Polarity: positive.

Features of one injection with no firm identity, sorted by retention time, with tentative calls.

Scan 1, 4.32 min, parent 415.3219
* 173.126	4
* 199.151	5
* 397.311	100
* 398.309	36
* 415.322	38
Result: Ion C27H43O3+, likely [M+H]+ of C27H42O3; structure open. A better scan would help confirm this. Confidence 0.74.
Peak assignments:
415.322 C27H43O3+ (precursor)
397.311 C27H41O2+ (H2O lost)

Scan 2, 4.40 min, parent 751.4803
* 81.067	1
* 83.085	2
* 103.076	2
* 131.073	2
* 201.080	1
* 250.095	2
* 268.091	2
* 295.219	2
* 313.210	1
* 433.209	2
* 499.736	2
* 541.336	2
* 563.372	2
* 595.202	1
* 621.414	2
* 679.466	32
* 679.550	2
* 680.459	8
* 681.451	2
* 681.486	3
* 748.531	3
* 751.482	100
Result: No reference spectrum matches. No formula scored well. Small ions: 103.076 C5H11O2+, 83.085 C6H11+.

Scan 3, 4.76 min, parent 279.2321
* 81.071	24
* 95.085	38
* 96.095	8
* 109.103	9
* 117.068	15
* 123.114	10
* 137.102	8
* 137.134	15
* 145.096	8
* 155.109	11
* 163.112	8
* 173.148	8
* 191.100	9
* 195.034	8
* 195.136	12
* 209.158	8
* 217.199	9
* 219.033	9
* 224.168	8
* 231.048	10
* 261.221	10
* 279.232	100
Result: A weak lead: FA 18:3, C18H30O2, [M+H]+.
